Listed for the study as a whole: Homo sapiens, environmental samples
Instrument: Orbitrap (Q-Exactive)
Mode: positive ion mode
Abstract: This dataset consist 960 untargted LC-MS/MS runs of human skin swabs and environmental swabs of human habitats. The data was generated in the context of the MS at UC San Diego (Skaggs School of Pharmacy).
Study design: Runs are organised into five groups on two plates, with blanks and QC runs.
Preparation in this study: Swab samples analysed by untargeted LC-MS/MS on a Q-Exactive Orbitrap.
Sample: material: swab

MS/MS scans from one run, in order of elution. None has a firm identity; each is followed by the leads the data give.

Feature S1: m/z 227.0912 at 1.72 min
167.0702=100 [C9H11O3+ loss of C2H4O2]  95.0496=61 [C6H7O+]  99.0445=60 [C5H7O2+]  178.0623=57 [C10H10O3+•]  209.0807=47 [C11H13O4+ loss of H2O]  109.1015=42 [C8H13+]  109.0652=36 [C7H9O+]  123.0806=34  227.0911=28 [precursor]  153.0908=28 [C9H13O2+ loss of C2H2O3]
Best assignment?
The ion is C11H15O5+. This scan alone may not settle the call. (p = 0.97)

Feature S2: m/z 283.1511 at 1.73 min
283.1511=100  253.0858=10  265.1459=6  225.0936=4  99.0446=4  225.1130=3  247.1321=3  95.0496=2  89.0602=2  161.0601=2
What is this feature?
Ion formula probably C13H24NaO5+.

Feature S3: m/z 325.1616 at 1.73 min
325.1616=100 [precursor]  307.1513=11 [C15H24NaO5+ loss of H2O]  280.1648=6  139.0389=4 [C7H7O3+]  309.1715=3  89.0609=3  267.1237=3  308.1602=3  181.0513=2  109.0659=2
What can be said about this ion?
Ion C15H26NaO6+, likely [M+Na]+ of C15H26O6; structure open. (p = 0.88)

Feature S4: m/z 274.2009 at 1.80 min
153.0909=100  211.1326=81 [C12H19O3+ loss of C2H9NO]  95.0495=47 [C6H7O+]  99.0444=34 [C5H7O2+]  123.0444=29 [C7H7O2+]  140.1067=27  274.2004=24 [precursor]  169.1224=23 [C10H17O2+]  139.0389=23 [C7H7O3+]  109.0663=21
What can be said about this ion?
Ion formula probably C14H28NO4+. (p = 0.69)

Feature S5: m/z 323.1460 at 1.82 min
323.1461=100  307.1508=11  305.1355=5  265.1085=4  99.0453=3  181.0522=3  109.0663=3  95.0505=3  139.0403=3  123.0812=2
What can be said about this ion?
Ion C15H24NaO6+, likely [M+Na]+ of C15H24O6; structure open.

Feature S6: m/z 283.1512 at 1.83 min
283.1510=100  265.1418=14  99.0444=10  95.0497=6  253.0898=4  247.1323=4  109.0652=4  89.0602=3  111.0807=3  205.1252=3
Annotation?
Ion formula probably C13H24NaO5+. This scan alone may not settle the call.

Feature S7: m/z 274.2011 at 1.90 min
153.0910=100  211.1328=90 [C12H19O3+ loss of C2H9NO]  99.0445=54 [C5H7O2+]  95.0496=50 [C6H7O+]  169.1223=25 [C10H17O2+]  109.0651=23 [C7H9O+]  193.0544=21  151.1120=19  193.1225=15 [C12H17O2+ loss of C2H11NO2]  212.1391=15
Best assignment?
Ion C14H28NO4+, likely [M+NH4]+ of C14H24O4; structure open. (p = 0.83)

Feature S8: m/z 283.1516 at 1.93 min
283.1511=100 [precursor]  265.1414=24 [C13H22NaO4+ loss of H2O]  99.0444=10 [C5H7O2+]  247.1323=5  266.1448=5  95.0495=4 [C6H7O+]  225.1100=4 [C10H18NaO4+ loss of C3H6O]  109.0651=4 [C7H9O+]  205.1221=3 [C13H17O2+ loss of H7NaO3]  123.0805=3
Best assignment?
Ion C13H24NaO5+, likely [M+Na]+ of C13H24O5; structure open. This scan alone may not settle the call. (p = 0.77)

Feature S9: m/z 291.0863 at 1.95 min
139.0389=100 [C7H7O3+]  123.0442=53 [C7H7O2+]  147.0440=18 [C9H7O2+]  165.0545=18 [C9H9O3+]  193.1383=18  102.0917=11  207.0649=11 [C11H11O4+ loss of C4H4O2]  202.1072=10  140.0423=9  123.1170=8
Annotation?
Likely epicatechin, Oc1cc(O)c2c(c1)OC(c1ccc(O)c(O)c1)C(O)C2 (C15H14O6, [M+H]+). Likely class: Flavonoids. (p = 0.81).
Candidates for C15H14O6 [M+H]+, with the chance of each: epicatechin, Oc1cc(O)c2c(c1)OC(c1ccc(O)c(O)c1)C(O)C2 (81%) | other (19%)

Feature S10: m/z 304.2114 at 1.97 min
207.1380=100 [C13H19O2+ loss of C2H11NO3]  304.2120=71 [precursor]  149.0960=46  225.1484=41 [C13H21O3+ loss of C2H9NO2]  139.0390=40 [C7H7O3+]  243.1628=35  99.0455=35  101.0601=33 [C5H9O2+]  137.0596=26 [C8H9O2+]  223.1326=24 [C13H19O3+ loss of C2H11NO2]
Annotation?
Ion C15H30NO5+, likely [M+NH4]+ of C15H26O5; structure open. This scan alone may not settle the call. (p = 0.76)

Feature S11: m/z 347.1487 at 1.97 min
211.0751=100 [C14H11O2+]  253.0857=20 [C16H13O3+ loss of C3H10O3]  212.0784=18  275.1062=14 [C19H15O2+ loss of H8O4]  225.0908=14 [C15H13O2+]  251.1062=12 [C17H15O2+ loss of C2H8O4]  311.1272=9 [C19H19O4+ loss of 2 H2O]  257.0956=7 [C19H13O+ loss of H10O5]  293.1168=6 [C19H17O3+ loss of 3 H2O]  269.1168=6 [C17H17O3+ loss of C2H6O3]
Which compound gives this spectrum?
Tentatively Oc1ccc2cc1-c1cc(ccc1O)CC(O)C(O)CC(O)C(O)C2 or a related isomer (C19H22O6, [M+H]+). (p = 0.51).
Candidates for C19H22O6 [M+H]+, with the chance of each: Oc1ccc2cc1-c1cc(ccc1O)CC(O)C(O)CC(O)C(O)C2 (35%) | Oc1ccc2cc1-c1cc(ccc1O)CC(O)C(O)C(O)CC(O)C2 (11%) | other (54%)

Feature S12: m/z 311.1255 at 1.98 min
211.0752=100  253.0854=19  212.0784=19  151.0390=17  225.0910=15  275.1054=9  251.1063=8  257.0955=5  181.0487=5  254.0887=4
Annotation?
Ion formula probably C14H19N2O6+. This spectrum alone may not be enough to confirm it. Much of the strong signal is not assigned to this ion.

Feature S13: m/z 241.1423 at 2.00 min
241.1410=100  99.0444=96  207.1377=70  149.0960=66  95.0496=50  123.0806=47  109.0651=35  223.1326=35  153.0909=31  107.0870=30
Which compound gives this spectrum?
Neutral losses: H2O to 223.1326. Small ions: 109.0651 C7H9O+, 99.0444 C5H7O2+, 95.0496 C6H7O+. No confident formula. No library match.

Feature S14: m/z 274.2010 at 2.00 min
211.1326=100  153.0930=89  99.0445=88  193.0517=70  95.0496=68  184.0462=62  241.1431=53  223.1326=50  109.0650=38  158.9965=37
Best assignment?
Ion C14H28NO4+, likely [M+NH4]+ of C14H24O4; structure open. Much of the strong signal is not assigned to this ion.

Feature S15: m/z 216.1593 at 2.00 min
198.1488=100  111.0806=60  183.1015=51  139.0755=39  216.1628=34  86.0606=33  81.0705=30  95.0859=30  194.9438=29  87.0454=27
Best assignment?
The ion is C11H22NO3+. This scan alone may not settle the call.

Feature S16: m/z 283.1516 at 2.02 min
283.1512=100 [precursor]  265.1410=25 [C13H22NaO4+ loss of H2O]  266.1446=5  99.0444=4 [C5H7O2+]  123.0806=3  247.1323=3  109.0650=2 [C7H9O+]  95.0495=2 [C6H7O+]  165.0907=2 [C10H13O2+]  149.0960=1
Identity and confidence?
Ion C13H24NaO5+, likely [M+Na]+ of C13H24O5; structure open. This scan alone may not settle the call. (p = 0.77)

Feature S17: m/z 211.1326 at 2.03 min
99.0444=100 [C5H7O2+]  153.0909=55 [C9H13O2+ loss of C3H6O]  135.0805=49  109.0651=42 [C7H9O+]  95.0495=42 [C6H7O+]  149.0598=40 [C9H9O2+ loss of C3H10O]  98.9758=37  167.0702=35 [C9H11O3+ loss of C3H8]  93.0703=35 [C7H9+]  119.0605=33
What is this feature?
Ion C12H19O3+, likely [M+H]+ of C12H18O3; structure open. (p = 0.86)

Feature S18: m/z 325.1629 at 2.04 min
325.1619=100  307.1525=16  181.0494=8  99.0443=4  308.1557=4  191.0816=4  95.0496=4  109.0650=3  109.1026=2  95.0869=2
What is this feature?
Ion formula probably C15H26NaO6+. This scan alone may not settle the call.

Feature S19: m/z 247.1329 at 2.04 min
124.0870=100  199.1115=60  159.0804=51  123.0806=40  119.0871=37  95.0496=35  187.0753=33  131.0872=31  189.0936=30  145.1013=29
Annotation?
Small ions: 145.1013 C11H13+, 95.0496 C6H7O+. No confident formula. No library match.

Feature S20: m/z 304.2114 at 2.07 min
207.1378=100 [C13H19O2+ loss of C2H11NO3]  225.1483=60 [C13H21O3+ loss of C2H9NO2]  304.2115=55 [precursor]  243.1588=48 [C13H23O4+ loss of C2H7NO]  139.0390=37 [C7H7O3+]  149.0981=36  99.0445=32 [C5H7O2+]  101.0601=29 [C5H9O2+]  241.1433=29 [C13H21O4+ loss of C2H9NO]  137.0597=26 [C8H9O2+]
What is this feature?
Ion C15H30NO5+, likely [M+NH4]+ of C15H26O5; structure open. This scan alone may not settle the call. (p = 0.75)

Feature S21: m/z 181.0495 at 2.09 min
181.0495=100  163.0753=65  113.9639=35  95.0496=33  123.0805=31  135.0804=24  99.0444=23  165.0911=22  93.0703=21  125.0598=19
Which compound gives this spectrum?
The ion is C9H9O4+. Much of the strong signal is not assigned to this ion.

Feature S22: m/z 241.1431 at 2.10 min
99.0445=100 [C5H7O2+]  207.1379=49  149.0981=38  123.0806=35  95.0496=35 [C6H7O+]  223.1326=32 [C13H19O3+ loss of H2O]  109.0651=28 [C7H9O+]  107.0859=24 [C8H11+]  125.0962=22  205.1223=21 [C13H17O2+ loss of 2 H2O]
What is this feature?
Ion C13H21O4+, likely [M+H]+ of C13H20O4; structure open. (p = 0.84)

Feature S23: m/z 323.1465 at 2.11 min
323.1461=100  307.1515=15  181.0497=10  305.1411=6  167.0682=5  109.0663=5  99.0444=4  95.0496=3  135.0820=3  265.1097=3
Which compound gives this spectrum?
The ion is C15H24NaO6+. This scan alone may not settle the call.

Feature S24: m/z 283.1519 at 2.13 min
283.1513=100 [precursor]  265.1415=31 [C13H22NaO4+ loss of H2O]  247.1326=9  95.0496=6 [C6H7O+]  266.1452=6  251.0854=5  99.0445=5 [C5H7O2+]  123.0806=5  199.1117=5  217.1221=5
What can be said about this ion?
Ion formula probably C13H24NaO5+. This scan alone may not settle the call. (p = 0.81)

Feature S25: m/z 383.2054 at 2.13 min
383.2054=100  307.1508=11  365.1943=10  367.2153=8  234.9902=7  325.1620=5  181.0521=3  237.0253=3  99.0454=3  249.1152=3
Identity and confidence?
Ion formula probably C18H32NaO7+. This scan alone may not settle the call.

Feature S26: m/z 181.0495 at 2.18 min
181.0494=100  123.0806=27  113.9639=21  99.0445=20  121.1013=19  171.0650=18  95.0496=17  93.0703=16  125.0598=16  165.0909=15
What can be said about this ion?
The ion is C9H9O4+.

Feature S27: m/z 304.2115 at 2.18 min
139.0389=100 [C7H7O3+]  207.1379=58 [C13H19O2+ loss of C2H11NO3]  137.0597=57 [C8H9O2+]  225.1483=46 [C13H21O3+ loss of C2H9NO2]  181.0494=34  99.0444=32 [C5H7O2+]  143.1066=30 [C8H15O2+]  243.1590=25 [C13H23O4+ loss of C2H7NO]  149.0959=22  107.0506=20
Annotation?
Ion C15H30NO5+, likely [M+NH4]+ of C15H26O5; structure open. This scan alone may not settle the call. (p = 0.73)

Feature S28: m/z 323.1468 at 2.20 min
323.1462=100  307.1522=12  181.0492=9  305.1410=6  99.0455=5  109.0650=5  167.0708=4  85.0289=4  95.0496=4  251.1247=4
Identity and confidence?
The ion is C15H24NaO6+. This scan alone may not settle the call.

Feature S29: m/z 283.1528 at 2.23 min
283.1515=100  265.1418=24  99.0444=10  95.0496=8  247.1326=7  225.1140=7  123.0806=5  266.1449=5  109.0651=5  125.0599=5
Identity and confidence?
Neutral losses: H2O to 265.1418, 2 H2O to 247.1326. Small ions: 125.0599 C7H9O2+, 109.0651 C7H9O+, 99.0444 C5H7O2+, 95.0496 C6H7O+. No confident formula. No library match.

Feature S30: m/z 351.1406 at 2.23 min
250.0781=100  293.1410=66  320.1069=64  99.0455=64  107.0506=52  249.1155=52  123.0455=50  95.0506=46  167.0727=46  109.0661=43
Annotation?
No confident formula. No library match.

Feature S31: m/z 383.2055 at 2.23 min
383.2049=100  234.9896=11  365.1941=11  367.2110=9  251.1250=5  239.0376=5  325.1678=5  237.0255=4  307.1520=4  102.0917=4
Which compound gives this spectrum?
Ion formula probably C18H32NaO7+. This scan alone may not settle the call.

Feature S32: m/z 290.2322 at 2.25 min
209.1535=100 [C13H21O2+ loss of C2H11NO2]  139.0390=79  127.0755=77 [C7H11O2+]  123.0443=42 [C7H7O2+]  99.0445=28 [C5H7O2+]  191.1429=24 [C13H19O+ loss of C2H13NO3]  153.0911=24 [C9H13O2+]  123.0807=24  237.1122=20  133.1013=19
Annotation?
Ion formula probably C15H32NO4+. This scan alone may not settle the call. (p = 0.76)

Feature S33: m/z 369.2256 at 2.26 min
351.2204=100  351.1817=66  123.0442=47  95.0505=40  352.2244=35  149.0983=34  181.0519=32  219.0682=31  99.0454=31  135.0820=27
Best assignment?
Small ions: 123.0442 C7H7O2+. No confident formula. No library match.

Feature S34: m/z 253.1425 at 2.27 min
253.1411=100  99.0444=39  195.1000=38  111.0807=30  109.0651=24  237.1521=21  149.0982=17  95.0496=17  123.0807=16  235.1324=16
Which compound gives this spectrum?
Neutral losses: H2O to 235.1324. Small ions: 111.0807 C7H11O+, 109.0651 C7H9O+, 99.0444 C5H7O2+, 95.0496 C6H7O+. No confident formula. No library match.
